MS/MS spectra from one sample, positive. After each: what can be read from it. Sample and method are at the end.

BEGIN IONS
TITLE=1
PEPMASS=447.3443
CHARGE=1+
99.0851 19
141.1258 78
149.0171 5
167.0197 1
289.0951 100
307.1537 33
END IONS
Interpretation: Best ion formula, uncertain: C28H47O4+. A better scan would help confirm this. Some main peaks are unassigned, so the spectrum may be mixed. Retention 69.4 min.

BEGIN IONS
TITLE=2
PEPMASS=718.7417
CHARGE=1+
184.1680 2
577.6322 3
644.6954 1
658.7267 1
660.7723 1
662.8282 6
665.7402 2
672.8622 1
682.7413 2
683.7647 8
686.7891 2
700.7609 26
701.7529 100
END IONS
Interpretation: Best ion formula, uncertain: C48H96NO2+. A better scan would help confirm this. Some main peaks are unassigned, so the spectrum may be mixed. Retention 70.0 min.

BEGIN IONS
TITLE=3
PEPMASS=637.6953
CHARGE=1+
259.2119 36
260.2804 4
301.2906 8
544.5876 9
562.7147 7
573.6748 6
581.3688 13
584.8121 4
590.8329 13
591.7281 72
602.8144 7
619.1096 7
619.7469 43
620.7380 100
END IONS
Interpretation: Likely inorganic or metal-containing ion. Confidence 0.65. Retention 69.8 min.

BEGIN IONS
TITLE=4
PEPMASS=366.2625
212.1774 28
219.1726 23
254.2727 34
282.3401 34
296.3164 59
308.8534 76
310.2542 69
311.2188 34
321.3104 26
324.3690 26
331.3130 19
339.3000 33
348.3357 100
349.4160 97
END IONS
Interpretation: Best ion formula, uncertain: C21H36NO4+. Retention 69.7 min.

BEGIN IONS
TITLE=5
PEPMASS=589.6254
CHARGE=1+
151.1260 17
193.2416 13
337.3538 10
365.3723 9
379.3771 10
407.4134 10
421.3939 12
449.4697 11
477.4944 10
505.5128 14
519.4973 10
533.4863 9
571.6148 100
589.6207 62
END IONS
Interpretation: Mass differences fit H2O to 571.6148. Formula candidates: C41H81O+, score 0.52. If right, neutral C41H80O, [M+H]+. Under C41H81O+: peaks explained: 571.6148 C41H79+, 449.4697 C31H61O+. Retention 69.9 min.

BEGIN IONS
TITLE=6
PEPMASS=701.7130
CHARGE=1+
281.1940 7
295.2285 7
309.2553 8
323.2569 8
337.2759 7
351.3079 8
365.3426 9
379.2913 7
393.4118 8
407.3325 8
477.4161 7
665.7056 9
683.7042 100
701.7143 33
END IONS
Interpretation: Best ion formula, uncertain: C48H93O2+. Confidence 0.69. Retention 70.0 min.
Fragment ions: 683.7042 C48H91O+ | 701.7143 C48H93O2+ (precursor)

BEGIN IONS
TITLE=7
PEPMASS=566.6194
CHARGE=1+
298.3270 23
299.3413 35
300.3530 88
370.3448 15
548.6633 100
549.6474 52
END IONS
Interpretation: Likely inorganic or metal-containing ion. Confidence 0.80. Retention 69.5 min.

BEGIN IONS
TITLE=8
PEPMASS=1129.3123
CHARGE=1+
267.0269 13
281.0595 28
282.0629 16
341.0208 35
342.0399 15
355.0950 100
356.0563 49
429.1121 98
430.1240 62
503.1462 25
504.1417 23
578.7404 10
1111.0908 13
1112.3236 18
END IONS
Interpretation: Likely siloxane background ion. A better scan would help confirm this. Confidence 0.93. Retention 69.9 min.

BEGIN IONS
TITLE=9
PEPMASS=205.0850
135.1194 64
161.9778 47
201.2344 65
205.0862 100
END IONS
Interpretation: Best ion formula, uncertain: C12H13O3+. Retention 69.7 min.

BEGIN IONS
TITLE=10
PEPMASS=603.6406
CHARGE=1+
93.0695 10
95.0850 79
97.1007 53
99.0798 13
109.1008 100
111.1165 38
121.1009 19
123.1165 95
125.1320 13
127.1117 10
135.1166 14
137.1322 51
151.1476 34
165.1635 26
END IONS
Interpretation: Best ion formula, uncertain: C42H83O+. Confidence 0.74. Retention 70.0 min.
Fragment ions: 93.0695 C7H9+ | 95.0850 C7H11+ | 97.1007 C7H13+ | 99.0798 C6H11O+ | 109.1008 C8H13+ | 111.1165 C8H15+ | 121.1009 C9H13+ | 123.1165 C9H15+ | 125.1320 C9H17+ | 127.1117 C8H15O+ | 135.1166 C10H15+ | 137.1322 C10H17+ | 151.1476 C11H19+ | 165.1635 C12H21+

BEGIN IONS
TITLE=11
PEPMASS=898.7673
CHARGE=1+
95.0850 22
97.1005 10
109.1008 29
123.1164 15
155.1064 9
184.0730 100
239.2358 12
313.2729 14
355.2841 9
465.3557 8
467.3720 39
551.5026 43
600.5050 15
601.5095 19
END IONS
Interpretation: Small ions: 155.1064 C9H15O2+, 123.1164 C9H15+, 109.1008 C8H13+, 97.1005 C7H13+, 95.0850 C7H11+. Retention 70.0 min.

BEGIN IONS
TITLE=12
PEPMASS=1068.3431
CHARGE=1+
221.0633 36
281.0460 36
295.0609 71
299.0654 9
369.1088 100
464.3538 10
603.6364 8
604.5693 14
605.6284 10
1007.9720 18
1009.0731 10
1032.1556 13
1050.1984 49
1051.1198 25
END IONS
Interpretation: Likely siloxane background ion. A better scan would help confirm this. Confidence 0.93. Retention 69.9 min.

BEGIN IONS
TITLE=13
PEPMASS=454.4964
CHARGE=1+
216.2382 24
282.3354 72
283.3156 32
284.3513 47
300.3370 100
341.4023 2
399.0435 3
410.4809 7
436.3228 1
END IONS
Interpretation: Composition C30H64NO+; not identified further. A better scan would help confirm this. Some main peaks are unassigned, so the spectrum may be mixed. Retention 69.8 min.

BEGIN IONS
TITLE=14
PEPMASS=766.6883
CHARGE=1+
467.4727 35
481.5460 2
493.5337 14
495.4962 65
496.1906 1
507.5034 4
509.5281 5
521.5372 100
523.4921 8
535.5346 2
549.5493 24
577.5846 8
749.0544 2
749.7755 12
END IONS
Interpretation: Composition C47H92NO6+; not identified further. A better scan would help confirm this. Retention 69.5 min.

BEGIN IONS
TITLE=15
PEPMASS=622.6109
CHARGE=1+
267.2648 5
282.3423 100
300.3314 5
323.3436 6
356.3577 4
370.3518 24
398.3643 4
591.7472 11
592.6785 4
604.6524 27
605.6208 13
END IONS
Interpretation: Best ion formula, uncertain: C40H80NO3+. A better scan would help confirm this. Retention 69.8 min.

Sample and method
Organism: Homo sapiens
MS platform: LTQ Orbitrap Velos
Study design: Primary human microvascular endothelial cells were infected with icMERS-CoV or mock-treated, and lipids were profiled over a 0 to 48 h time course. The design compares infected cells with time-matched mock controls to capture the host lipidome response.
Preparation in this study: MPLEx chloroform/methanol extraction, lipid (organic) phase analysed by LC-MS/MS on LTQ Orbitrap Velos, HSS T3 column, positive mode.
Extract: MPLEx chloroform phase (lipids)
Time: 12 h
Method: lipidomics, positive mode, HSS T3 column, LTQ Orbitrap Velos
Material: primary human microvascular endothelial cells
Treatment: mock infection
Project: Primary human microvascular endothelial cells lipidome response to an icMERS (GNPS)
